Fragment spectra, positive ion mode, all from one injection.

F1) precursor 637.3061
>50%: m/z 637.3049 [precursor] 337.0238 393.0863 [C15H23O8P2+]
20-50%: m/z 147.1169 [C11H15+] 581.2425 [C29H43O8P2+] 525.1799 [C25H35O8P2+]
5-20%: m/z 239.0474 469.1176 [C21H27O8P2+] 83.0493 [C5H7O+]
<5%: m/z 163.0162
Assignment: Tentatively CC(C)(C)c1ccc(OP2(=O)OCC3(CO2)COP(=O)(Oc2ccc(C(C)(C)C)cc2C(C)(C)C)OC3)c(C(C)(C)C)c1 (C33H50O8P2, [M+H]+). tR 1014 s.
Candidates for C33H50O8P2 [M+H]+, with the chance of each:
- CC(C)(C)c1ccc(OP2(=O)OCC3(CO2)COP(=O)(Oc2ccc(C(C)(C)C)cc2C(C)(C)C)OC3)c(C(C)(C)C)c1, p=0.64
- not listed, p=0.36

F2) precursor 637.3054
>50%: m/z 637.3047 [precursor] 337.0240
20-50%: m/z 393.0869 [C15H23O8P2+] 581.2432 [C29H43O8P2+]
5-20%: m/z 147.1171 [C11H15+] 525.1808 [C25H35O8P2+] 239.0465 [C11H12O4P+] 83.0492 [C5H7O+]
<5%: m/z 163.0151 [C5H8O4P+] 189.1645 [C14H21+]
Assignment: Tentatively CC(C)(C)c1ccc(OP2(=O)OCC3(CO2)COP(=O)(Oc2ccc(C(C)(C)C)cc2C(C)(C)C)OC3)c(C(C)(C)C)c1 (C33H50O8P2, [M+H]+). tR 1016 s.
Candidates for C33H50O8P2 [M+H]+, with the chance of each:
- CC(C)(C)c1ccc(OP2(=O)OCC3(CO2)COP(=O)(Oc2ccc(C(C)(C)C)cc2C(C)(C)C)OC3)c(C(C)(C)C)c1, p=0.63
- not listed, p=0.37

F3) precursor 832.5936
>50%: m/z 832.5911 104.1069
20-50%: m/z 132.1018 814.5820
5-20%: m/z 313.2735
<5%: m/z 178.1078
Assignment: Precursor loses H2O to 814.5820. Fragments with one fitting formula: 104.1069 C5H14NO+. tR 1027 s.

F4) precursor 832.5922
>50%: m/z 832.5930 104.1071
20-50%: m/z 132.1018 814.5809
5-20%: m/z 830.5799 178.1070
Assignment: Precursor loses H2O to 814.5809. Fragments with one fitting formula: 104.1071 C5H14NO+. tR 1029 s.

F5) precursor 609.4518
>50%: m/z 609.4501 [precursor]
20-50%: m/z 333.2423 [C21H33O3+] 259.2059 [C18H27O+] 119.0854 [C9H11+] 161.1325 [C12H17+]
5-20%: m/z 95.0856 [C7H11+] 133.1017 [C10H13+] 173.1323 [C13H17+] 241.1951 [C18H25+] 81.0700 [C6H9+]
Assignment: Tentative composition C39H61O5+. tR 1030 s.

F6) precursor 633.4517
>50%: m/z 633.4503 [precursor]
20-50%: m/z 331.2271 [C21H31O3+] 359.2578 [C23H35O3+]
5-20%: m/z 119.0857 [C9H11+] 93.0699 [C7H9+] 105.0697 [C8H9+] 133.1013 [C10H13+] 145.1008 [C11H13+] 161.1320 [C12H17+] 107.0855 [C8H11+]
Assignment: Tentative composition C41H61O5+. tR 1042 s.

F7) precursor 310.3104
>50%: m/z 310.3100 [precursor]
5-20%: m/z 83.0854 [C6H11+] 293.2838 [C20H37O+] 97.1011 [C7H13+] 69.0697 [C5H9+] 95.0857 [C7H11+] 275.2723 [C20H35+] 109.1008 [C8H13+] 114.0914 [C6H12NO+] 135.1162 [C10H15+]
Assignment: Tentatively the lipid FA 20:1 amide (C20H39NO, [M+H]+). tR 1043 s.

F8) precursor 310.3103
>50%: m/z 310.3100 [precursor]
5-20%: m/z 293.2836 [C20H37O+] 83.0854 [C6H11+] 97.1013 [C7H13+] 95.0856 [C7H11+] 81.0697 [C6H9+] 275.2727 [C20H35+] 100.0756 [C5H10NO+] 69.0697 [C5H9+] 121.1008 [C9H13+]
Assignment: C20H40NO+; most likely C20H39NO as [M+H]+. No structure assigned. tR 1045 s.

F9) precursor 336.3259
>50%: m/z 336.3260 [precursor]
20-50%: m/z 100.0756 [C5H10NO+] 319.2994 [C22H39O+] 95.0853 [C7H11+] 81.0695 [C6H9+]
5-20%: m/z 109.1014 [C8H13+] 72.0440 [C3H6NO+] 121.1012 [C9H13+] 128.1066 [C7H14NO+] 142.1223 [C8H16NO+]
Assignment: Tentatively the lipid FA 22:2 amide (C22H41NO, [M+H]+). tR 1065 s.

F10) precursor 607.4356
>50%: m/z 607.4338 [precursor]
20-50%: m/z 333.2415 [C21H33O3+]
5-20%: m/z 331.2262 [C21H31O3+] 119.0847 [C9H11+] 161.1322 [C12H17+] 95.0854 [C7H11+] 159.1167 [C12H15+] 257.1894 [C18H25O+] 133.1009 [C10H13+] 173.1322 [C13H17+]
Assignment: Tentative composition C39H59O5+. tR 1103 s.

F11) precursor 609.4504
>50%: m/z 609.4501 [precursor]
20-50%: m/z 333.2419 [C21H33O3+] 259.2052 [C18H27O+]
5-20%: m/z 161.1320 [C12H17+] 119.0854 [C9H11+] 133.1009 [C10H13+] 95.0861 [C7H11+] 147.1163 [C11H15+] 173.1327 [C13H17+] 241.1942 [C18H25+]
Assignment: Tentative composition C39H61O5+. tR 1122 s.

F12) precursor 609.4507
>50%: m/z 609.4502 [precursor]
20-50%: m/z 333.2412 [C21H33O3+]
5-20%: m/z 161.1316 [C12H17+] 259.2057 [C18H27O+] 93.0696 [C7H9+] 119.0854 [C9H11+] 173.1326 [C13H17+] 147.1166 [C11H15+] 81.0695 [C6H9+] 133.1005 [C10H13+]
Assignment: Tentative composition C39H61O5+. tR 1125 s.

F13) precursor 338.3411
>50%: m/z 338.3414 [precursor]
5-20%: m/z 321.3147 [C22H41O+] 83.0853 [C6H11+] 97.1011 [C7H13+] 95.0856 [C7H11+] 303.3040 [C22H39+] 100.0756 [C5H10NO+] 69.0698 [C5H9+] 81.0696 [C6H9+] 114.0912 [C6H12NO+]
Assignment: C22H44NO+; most likely C22H43NO as [M+H]+. No structure assigned. Likely class: Fatty Acyls. tR 1129 s.

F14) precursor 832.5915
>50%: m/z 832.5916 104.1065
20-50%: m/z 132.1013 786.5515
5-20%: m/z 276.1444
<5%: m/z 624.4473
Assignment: Precursor loses C2H6O to 786.5515. Fragments with one fitting formula: 104.1065 C5H14NO+. tR 1140 s.

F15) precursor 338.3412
>50%: m/z 338.3411 [precursor]
5-20%: m/z 321.3146 [C22H41O+] 83.0852 [C6H11+] 97.1008 [C7H13+] 95.0852 [C7H11+] 303.3037 [C22H39+] 69.0694 [C5H9+] 81.0696 [C6H9+] 100.0754 [C5H10NO+] 114.0911 [C6H12NO+]
Assignment: C22H44NO+; most likely C22H43NO as [M+H]+. No structure assigned. Likely class: Fatty Acyls. tR 1144 s.

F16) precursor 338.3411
>50%: m/z 338.3415 [precursor]
5-20%: m/z 321.3148 [C22H41O+] 83.0851 [C6H11+] 97.1009 [C7H13+] 95.0852 [C7H11+] 69.0695 [C5H9+] 303.3044 [C22H39+] 81.0695 [C6H9+] 100.0753 [C5H10NO+] 93.0697 [C7H9+]
Assignment: C22H44NO+; most likely C22H43NO as [M+H]+. No structure assigned. Likely class: Fatty Acyls. tR 1146 s.

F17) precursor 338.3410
>50%: m/z 338.3418 [precursor]
5-20%: m/z 321.3153 [C22H41O+] 83.0852 [C6H11+] 97.1009 [C7H13+] 95.0853 [C7H11+] 303.3046 [C22H39+] 69.0695 [C5H9+] 81.0697 [C6H9+] 100.0755 [C5H10NO+] 114.0910 [C6H12NO+]
Assignment: C22H44NO+; most likely C22H43NO as [M+H]+. No structure assigned. Likely class: Fatty Acyls. tR 1147 s.

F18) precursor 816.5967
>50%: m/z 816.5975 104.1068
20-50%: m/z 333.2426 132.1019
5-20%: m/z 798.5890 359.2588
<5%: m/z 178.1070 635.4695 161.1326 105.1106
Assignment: Precursor loses H2O to 798.5890. Fragments with one fitting formula: 161.1326 C12H17+, 104.1068 C5H14NO+. tR 1147 s.

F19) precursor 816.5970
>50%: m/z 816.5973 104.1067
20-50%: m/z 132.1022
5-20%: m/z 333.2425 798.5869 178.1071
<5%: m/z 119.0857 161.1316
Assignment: Precursor loses H2O to 798.5869. Fragments with one fitting formula: 104.1067 C5H14NO+. tR 1150 s.

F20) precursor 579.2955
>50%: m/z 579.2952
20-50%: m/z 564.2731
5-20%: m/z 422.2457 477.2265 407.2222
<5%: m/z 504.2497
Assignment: Formula candidates: C34H43O8+ (100% of fragment height). tR 1152 s.

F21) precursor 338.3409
>50%: m/z 338.3410 [precursor]
5-20%: m/z 83.0849 [C6H11+] 321.3148 [C22H41O+] 97.1007 [C7H13+] 95.0849 [C7H11+] 69.0692 [C5H9+] 81.0695 [C6H9+] 303.3050 [C22H39+] 100.0755 [C5H10NO+] 114.0908 [C6H12NO+]
Assignment: C22H44NO+; most likely C22H43NO as [M+H]+. No structure assigned. Likely class: Fatty Acyls. tR 1162 s.

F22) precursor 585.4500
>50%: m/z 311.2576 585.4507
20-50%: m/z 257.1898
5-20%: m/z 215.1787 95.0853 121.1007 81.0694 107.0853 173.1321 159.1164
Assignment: Fragments with one fitting formula: 173.1321 C13H17+, 159.1164 C12H15+, 121.1007 C9H13+, 107.0853 C8H11+, 95.0853 C7H11+, 81.0694 C6H9+. Formula candidates: C37H61O5+ (100% of fragment height). tR 1168 s.

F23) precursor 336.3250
>50%: m/z 321.3147 83.0849 [C6H11+] 97.1009 [C7H13+]
20-50%: m/z 95.0852 [C7H11+] 109.1006 [C8H13+] 121.1007 [C9H13+] 69.0690 [C5H9+] 135.1165 [C10H15+]
5-20%: m/z 125.0962 [C8H13O+] 149.1316 [C11H17+]
Assignment: Tentative composition C22H42NO+. tR 1210 s.

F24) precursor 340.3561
>50%: m/z 340.3573 [precursor]
5-20%: m/z 338.3414 88.0752 [C4H10NO+] 102.0911 [C5H12NO+]
<5%: m/z 83.0853 [C6H11+] 321.3153 97.1010 [C7H13+] 116.1066 [C6H14NO+] 74.0596 [C3H8NO+] 100.0755 [C5H10NO+]
Assignment: The ion is C22H46NO+. Likely class: Fatty Acyls. tR 1211 s.

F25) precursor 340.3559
>50%: m/z 340.3570 [precursor]
5-20%: m/z 338.3414 88.0752 [C4H10NO+] 102.0909 [C5H12NO+] 83.0852 [C6H11+]
<5%: m/z 97.1008 [C7H13+] 321.3152 95.0850 [C7H11+] 116.1068 [C6H14NO+] 69.0695 [C5H9+]
Assignment: The ion is C22H46NO+. Likely class: Fatty Acyls. tR 1212 s.

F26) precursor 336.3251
>50%: m/z 321.3154 83.0849 [C6H11+] 97.1011 [C7H13+]
20-50%: m/z 95.0852 [C7H11+] 111.1161 [C8H15+] 69.0695 [C5H9+] 135.1162 [C10H15+]
5-20%: m/z 125.0953 [C8H13O+] 149.1322 [C11H17+] 198.1849 [C12H24NO+]
Assignment: Tentative composition C22H42NO+. tR 1213 s.

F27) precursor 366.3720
>50%: m/z 366.3727 [precursor]
20-50%: m/z 349.3466 [C24H45O+]
5-20%: m/z 83.0851 [C6H11+] 97.1012 [C7H13+] 95.0849 [C7H11+] 114.0910 [C6H12NO+]
<5%: m/z 135.1158 [C10H15+] 69.0698 [C5H9+]
Assignment: C24H48NO+; most likely C24H47NO as [M+H]+. No structure assigned. tR 1222 s.

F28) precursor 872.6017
>50%: m/z 872.6024 [precursor] 104.1066 [C5H14NO+]
20-50%: m/z 132.1013 [C6H14NO2+]
<5%: m/z 178.1068 [C7H16NO4+]
Assignment: Tentative composition C54H82NO8+. tR 1223 s.

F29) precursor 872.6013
>50%: m/z 872.6029 [precursor] 104.1065 [C5H14NO+]
20-50%: m/z 132.1014 [C6H14NO2+]
5-20%: m/z 178.1069 [C7H16NO4+]
Assignment: Tentative composition C54H82NO8+. tR 1225 s.

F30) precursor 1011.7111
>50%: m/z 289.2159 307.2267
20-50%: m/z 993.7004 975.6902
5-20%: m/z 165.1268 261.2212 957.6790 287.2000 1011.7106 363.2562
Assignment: Precursor loses H2O to 993.7004, 2 H2O to 975.6902, 3 H2O to 957.6790. tR 1234 s.

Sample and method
Sample origin: Symbiodiniaceae
MS platform: impact II
Preparation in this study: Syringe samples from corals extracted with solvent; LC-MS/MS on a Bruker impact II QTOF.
Material: cultured algae
Study: Broward County SCTLD Diseased, Recovered, Healthy Corals, Cultured Symbiodiniaceae
Tags: Stony Coral Tissue Loss Disease, Montastraea cavernosa, Cultured Symbiodiniaceae, Field Corals, Corals, Broward County
MassIVE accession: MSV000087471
